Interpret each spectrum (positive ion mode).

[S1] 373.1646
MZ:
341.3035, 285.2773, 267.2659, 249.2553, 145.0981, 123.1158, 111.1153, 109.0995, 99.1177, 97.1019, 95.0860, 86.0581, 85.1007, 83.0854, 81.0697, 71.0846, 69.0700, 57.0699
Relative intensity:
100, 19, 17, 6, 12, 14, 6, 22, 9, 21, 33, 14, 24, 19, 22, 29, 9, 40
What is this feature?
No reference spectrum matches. Formula: undetermined. By mass alone: 123.1158 C9H15+, 97.1019 C7H13+, 95.0860 C7H11+, 85.1007 C6H13+, 83.0854 C6H11+, 81.0697 C6H9+, 71.0846 C5H11+, 69.0700 C5H9+, 57.0699 C4H9+. RT = 283 s

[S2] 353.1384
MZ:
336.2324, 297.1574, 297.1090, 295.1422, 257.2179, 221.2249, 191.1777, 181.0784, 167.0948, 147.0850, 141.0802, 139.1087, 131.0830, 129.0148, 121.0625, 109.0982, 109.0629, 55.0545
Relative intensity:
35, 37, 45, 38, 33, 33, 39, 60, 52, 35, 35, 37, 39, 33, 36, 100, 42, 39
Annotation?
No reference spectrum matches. Formula: undetermined. By mass alone: 55.0545 C4H7+. RT = 280 s

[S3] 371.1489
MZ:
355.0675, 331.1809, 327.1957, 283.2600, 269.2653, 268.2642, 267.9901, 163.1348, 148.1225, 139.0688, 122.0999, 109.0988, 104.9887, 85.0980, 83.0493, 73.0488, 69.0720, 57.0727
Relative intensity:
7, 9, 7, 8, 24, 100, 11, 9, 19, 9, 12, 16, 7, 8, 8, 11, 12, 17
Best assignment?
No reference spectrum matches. Formula: undetermined. By mass alone: 83.0493 C5H7O+. RT = 296 s

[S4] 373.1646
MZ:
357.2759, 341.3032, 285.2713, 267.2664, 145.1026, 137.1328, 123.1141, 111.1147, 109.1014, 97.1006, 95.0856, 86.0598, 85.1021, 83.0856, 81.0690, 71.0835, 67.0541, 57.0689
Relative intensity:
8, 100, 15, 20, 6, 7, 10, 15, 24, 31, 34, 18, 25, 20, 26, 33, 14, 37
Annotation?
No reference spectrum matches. Formula: undetermined. By mass alone: 137.1328 C10H17+, 109.1014 C8H13+, 97.1006 C7H13+, 95.0856 C7H11+, 86.0598 C4H8NO+, 83.0856 C6H11+, 81.0690 C6H9+, 67.0541 C5H7+, 57.0689 C4H9+. RT = 290 s

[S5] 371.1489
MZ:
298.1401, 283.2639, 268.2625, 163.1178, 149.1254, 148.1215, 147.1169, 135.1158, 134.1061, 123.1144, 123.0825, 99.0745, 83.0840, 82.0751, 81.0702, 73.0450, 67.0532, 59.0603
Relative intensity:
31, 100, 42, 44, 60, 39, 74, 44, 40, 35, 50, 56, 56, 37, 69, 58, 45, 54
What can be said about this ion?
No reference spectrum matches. Formula: undetermined. By mass alone: 147.1169 C11H15+, 135.1158 C10H15+, 81.0702 C6H9+, 67.0532 C5H7+, 59.0603 C2H7N2+. RT = 310 s

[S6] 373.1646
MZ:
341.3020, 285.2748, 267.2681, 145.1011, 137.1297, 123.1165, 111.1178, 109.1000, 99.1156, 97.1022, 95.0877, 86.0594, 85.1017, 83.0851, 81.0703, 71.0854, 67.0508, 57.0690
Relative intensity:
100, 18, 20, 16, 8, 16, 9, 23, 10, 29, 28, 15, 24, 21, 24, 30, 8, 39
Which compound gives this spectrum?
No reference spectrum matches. Formula: undetermined. By mass alone: 145.1011 C11H13+, 123.1165 C9H15+, 99.1156 C7H15+, 86.0594 C4H8NO+, 85.1017 C6H13+, 83.0851 C6H11+, 81.0703 C6H9+, 71.0854 C5H11+, 57.0690 C4H9+. RT = 307 s

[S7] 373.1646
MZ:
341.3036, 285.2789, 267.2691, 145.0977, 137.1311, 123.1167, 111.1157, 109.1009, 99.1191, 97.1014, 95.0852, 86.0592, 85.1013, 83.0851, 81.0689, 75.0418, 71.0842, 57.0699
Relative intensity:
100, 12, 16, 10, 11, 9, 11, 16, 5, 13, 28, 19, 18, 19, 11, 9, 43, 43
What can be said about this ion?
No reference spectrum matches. Formula: undetermined. By mass alone: 123.1167 C9H15+, 111.1157 C8H15+, 109.1009 C8H13+, 97.1014 C7H13+, 95.0852 C7H11+, 86.0592 C4H8NO+, 85.1013 C6H13+, 83.0851 C6H11+, 81.0689 C6H9+, 57.0699 C4H9+. RT = 311 s

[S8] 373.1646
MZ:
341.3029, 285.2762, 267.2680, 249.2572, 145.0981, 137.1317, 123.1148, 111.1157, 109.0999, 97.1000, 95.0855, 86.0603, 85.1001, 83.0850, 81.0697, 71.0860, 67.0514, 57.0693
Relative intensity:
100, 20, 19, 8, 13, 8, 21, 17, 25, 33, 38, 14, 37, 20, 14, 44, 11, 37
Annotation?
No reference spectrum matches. Formula: undetermined. By mass alone: 137.1317 C10H17+, 111.1157 C8H15+, 97.1000 C7H13+, 95.0855 C7H11+, 86.0603 C4H8NO+, 85.1001 C6H13+, 83.0850 C6H11+, 81.0697 C6H9+, 71.0860 C5H11+, 57.0693 C4H9+. RT = 304 s

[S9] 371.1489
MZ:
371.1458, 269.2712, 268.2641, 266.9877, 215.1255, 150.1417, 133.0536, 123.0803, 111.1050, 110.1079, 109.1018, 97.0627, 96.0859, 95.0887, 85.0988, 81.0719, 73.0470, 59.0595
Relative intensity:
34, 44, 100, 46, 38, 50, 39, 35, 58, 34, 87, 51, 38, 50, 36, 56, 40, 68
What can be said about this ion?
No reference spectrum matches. Formula: undetermined. By mass alone: 109.1018 C8H13+, 59.0595 C2H7N2+. RT = 303 s

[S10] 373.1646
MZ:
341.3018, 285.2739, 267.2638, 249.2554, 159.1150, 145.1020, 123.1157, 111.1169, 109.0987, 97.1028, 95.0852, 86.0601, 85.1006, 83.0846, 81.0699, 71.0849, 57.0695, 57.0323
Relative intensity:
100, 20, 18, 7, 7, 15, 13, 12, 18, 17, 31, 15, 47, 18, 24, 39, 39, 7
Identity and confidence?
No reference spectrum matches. Formula: undetermined. By mass alone: 123.1157 C9H15+, 111.1169 C8H15+, 95.0852 C7H11+, 86.0601 C4H8NO+, 85.1006 C6H13+, 83.0846 C6H11+, 81.0699 C6H9+, 71.0849 C5H11+, 57.0695 C4H9+, 57.0323 C3H5O+. RT = 300 s

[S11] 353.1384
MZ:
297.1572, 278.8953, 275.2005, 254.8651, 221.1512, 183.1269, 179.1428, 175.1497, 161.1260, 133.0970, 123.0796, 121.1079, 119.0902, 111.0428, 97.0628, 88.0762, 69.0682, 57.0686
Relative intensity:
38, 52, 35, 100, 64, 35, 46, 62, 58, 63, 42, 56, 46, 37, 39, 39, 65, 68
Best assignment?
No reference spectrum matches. Formula: undetermined. By mass alone: 88.0762 C4H10NO+. RT = 294 s

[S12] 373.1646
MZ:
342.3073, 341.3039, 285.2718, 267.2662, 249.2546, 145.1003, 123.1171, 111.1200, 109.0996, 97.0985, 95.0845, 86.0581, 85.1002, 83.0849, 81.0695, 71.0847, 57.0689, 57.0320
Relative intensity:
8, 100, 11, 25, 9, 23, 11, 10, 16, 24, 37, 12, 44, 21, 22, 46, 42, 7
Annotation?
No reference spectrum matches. Formula: undetermined. By mass alone: 145.1003 C11H13+, 123.1171 C9H15+, 95.0845 C7H11+, 85.1002 C6H13+, 83.0849 C6H11+, 81.0695 C6H9+, 71.0847 C5H11+, 57.0689 C4H9+. RT = 297 s

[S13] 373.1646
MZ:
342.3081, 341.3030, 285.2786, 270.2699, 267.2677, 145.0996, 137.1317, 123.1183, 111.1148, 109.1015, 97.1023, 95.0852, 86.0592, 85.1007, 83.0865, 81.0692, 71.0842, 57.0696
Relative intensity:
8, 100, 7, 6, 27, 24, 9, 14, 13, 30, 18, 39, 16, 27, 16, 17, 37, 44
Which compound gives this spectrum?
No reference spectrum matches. Formula: undetermined. By mass alone: 137.1317 C10H17+, 109.1015 C8H13+, 95.0852 C7H11+, 86.0592 C4H8NO+, 85.1007 C6H13+, 81.0692 C6H9+, 57.0696 C4H9+. RT = 286 s

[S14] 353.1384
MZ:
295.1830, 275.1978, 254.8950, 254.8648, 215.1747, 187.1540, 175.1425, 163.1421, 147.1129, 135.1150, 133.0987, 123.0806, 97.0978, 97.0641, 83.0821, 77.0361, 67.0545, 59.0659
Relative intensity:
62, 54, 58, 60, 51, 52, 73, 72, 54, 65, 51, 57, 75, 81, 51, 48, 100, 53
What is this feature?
Best ion formula, uncertain: C21H21O5+. Much of the strong signal is not assigned to this ion. RT = 291 s

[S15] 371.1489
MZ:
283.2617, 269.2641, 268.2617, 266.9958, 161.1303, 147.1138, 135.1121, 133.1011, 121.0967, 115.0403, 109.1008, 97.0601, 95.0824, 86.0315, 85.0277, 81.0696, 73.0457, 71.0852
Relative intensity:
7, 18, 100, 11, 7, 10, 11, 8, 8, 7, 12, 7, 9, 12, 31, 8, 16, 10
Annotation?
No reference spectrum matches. Formula: undetermined. By mass alone: 135.1121 C5H15N2O2+, 133.1011 C10H13+, 121.0967 C4H13N2O2+, 109.1008 C8H13+, 85.0277 C4H5O2+, 81.0696 C6H9+, 71.0852 C5H11+. RT = 282 s

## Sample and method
Sample origin: Homo sapiens
MS platform: 6520 Quadrupole Time-of-Flight LC/MS
Study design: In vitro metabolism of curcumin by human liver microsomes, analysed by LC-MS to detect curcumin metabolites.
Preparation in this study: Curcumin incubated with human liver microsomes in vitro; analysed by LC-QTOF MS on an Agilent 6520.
Setting: in vitro incubation
Material: human liver microsomes
Treatment: curcumin
Data set: curcumin metabolite by human liver microsomes in vitro
